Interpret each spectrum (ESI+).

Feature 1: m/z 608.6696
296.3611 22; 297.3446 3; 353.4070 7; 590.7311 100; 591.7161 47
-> Reads as inorganic or metal-containing ion. This scan alone may not settle the call. Retention 78.7 min.

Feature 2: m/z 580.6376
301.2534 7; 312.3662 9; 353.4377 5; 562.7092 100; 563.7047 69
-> Reads as inorganic or metal-containing ion. Retention 80.5 min.

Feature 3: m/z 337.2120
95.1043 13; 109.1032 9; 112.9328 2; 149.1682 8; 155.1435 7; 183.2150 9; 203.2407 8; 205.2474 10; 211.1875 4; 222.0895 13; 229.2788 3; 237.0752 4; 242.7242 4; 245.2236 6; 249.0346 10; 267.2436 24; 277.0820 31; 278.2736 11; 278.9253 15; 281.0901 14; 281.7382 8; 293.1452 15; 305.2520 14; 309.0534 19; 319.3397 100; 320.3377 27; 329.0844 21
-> Best ion formula, uncertain: C18H29N2O4+. Some main peaks are unassigned, so the spectrum may be mixed. Retention 82.2 min.

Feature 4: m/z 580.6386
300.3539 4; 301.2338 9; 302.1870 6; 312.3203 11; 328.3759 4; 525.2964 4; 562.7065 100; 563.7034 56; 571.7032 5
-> Reads as inorganic or metal-containing ion. Retention 82.6 min.

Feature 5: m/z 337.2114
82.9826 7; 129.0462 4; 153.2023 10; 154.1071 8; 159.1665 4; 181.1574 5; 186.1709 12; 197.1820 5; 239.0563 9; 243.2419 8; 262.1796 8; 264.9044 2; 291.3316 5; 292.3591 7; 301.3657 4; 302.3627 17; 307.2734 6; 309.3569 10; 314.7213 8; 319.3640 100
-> Best ion formula, uncertain: C18H29N2O4+. This scan alone may not settle the call. Some main peaks are unassigned, so the spectrum may be mixed. Retention 83.2 min.

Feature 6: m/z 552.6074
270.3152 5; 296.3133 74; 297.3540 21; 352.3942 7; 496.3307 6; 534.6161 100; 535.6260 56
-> Reads as inorganic or metal-containing ion. Retention 83.7 min.

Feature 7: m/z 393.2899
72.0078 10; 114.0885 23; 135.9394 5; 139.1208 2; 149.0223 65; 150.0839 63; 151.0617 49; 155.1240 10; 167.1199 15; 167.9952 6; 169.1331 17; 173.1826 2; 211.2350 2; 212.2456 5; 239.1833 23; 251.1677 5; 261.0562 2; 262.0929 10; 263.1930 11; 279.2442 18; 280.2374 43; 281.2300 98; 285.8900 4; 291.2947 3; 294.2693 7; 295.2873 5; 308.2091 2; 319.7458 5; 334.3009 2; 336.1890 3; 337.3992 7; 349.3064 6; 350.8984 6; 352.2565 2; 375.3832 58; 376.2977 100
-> Low-mass fragments fit 151.0617 C6H7N4O+, 72.0078 C2H2NO2+. Retention 84.3 min.

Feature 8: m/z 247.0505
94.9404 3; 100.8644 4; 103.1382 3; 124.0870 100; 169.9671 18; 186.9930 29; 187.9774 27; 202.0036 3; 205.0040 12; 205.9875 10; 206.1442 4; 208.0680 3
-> Neutral losses: C3H6 to 205.0040, C3H9N to 187.9774. Low-mass fragments fit 124.0870 C6H10N3+. Retention 84.8 min.

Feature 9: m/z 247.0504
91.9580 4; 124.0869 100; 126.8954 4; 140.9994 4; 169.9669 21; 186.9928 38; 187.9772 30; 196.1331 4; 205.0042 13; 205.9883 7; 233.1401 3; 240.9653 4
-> Neutral losses: C3H6 to 205.0042, C3H9N to 187.9772. Low-mass fragments fit 124.0869 C6H10N3+. Retention 86.2 min.

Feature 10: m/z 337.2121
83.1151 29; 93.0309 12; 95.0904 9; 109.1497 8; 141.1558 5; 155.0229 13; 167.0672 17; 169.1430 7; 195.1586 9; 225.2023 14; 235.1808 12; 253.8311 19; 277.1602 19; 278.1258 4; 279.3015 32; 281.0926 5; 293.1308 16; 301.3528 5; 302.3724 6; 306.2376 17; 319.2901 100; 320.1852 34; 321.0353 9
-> Best ion formula, uncertain: C18H29N2O4+. Some main peaks are unassigned, so the spectrum may be mixed. Retention 86.4 min.

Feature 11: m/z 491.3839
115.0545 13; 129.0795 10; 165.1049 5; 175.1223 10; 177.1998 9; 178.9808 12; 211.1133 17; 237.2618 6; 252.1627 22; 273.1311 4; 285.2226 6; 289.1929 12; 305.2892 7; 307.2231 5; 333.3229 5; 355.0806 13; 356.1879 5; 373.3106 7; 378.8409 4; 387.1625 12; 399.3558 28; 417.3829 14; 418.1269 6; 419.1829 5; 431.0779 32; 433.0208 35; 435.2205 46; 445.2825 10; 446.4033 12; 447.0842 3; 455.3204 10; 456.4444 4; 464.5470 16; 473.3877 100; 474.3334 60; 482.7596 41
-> Neutral losses: C2H2O3 to 417.3829. Low-mass fragments fit 115.0545 C9H7+. Retention 86.5 min.

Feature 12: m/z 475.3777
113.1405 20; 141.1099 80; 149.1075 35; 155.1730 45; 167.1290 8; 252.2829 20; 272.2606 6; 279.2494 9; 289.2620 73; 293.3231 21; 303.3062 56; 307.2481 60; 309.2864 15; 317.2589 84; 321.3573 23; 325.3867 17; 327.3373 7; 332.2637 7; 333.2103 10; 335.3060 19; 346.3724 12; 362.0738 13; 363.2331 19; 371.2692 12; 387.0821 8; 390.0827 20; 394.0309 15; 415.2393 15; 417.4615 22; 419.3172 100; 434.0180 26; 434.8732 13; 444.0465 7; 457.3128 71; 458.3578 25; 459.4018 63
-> Best ion formula, uncertain: C30H51O4+. Some main peaks are unassigned, so the spectrum may be mixed. Retention 86.9 min.

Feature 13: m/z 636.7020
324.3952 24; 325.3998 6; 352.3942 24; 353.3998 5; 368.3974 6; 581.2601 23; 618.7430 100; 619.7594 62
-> Reads as inorganic or metal-containing ion. Retention 88.2 min.

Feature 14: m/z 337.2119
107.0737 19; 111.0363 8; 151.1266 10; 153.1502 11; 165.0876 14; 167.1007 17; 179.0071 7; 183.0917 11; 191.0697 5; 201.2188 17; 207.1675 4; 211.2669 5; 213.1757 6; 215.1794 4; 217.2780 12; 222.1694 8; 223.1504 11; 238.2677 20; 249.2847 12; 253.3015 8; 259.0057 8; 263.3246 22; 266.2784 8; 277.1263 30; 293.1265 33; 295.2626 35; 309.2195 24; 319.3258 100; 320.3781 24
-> Best ion formula, uncertain: C18H29N2O4+. Some main peaks are unassigned, so the spectrum may be mixed. Retention 89.6 min.

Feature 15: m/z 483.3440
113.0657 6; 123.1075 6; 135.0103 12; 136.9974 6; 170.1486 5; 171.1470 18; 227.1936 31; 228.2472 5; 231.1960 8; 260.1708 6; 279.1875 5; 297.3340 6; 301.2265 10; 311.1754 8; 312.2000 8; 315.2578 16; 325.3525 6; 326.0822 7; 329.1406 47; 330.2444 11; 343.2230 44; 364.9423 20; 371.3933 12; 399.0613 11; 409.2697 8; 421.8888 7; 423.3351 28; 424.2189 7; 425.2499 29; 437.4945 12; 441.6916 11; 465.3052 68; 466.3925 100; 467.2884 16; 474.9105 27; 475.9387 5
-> Composition C29H48NaO4+; not identified further. This scan alone may not settle the call. Retention 90.1 min.

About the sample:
Source: Homo sapiens
MS platform: LTQ Orbitrap Velos
This injection: treatment: mock infection; method: lipidomics, positive mode, HSS T3 column, LTQ Orbitrap Velos; time: 24 h; extract: MPLEx chloroform phase (lipids); material: primary human microvascular endothelial cells
Study: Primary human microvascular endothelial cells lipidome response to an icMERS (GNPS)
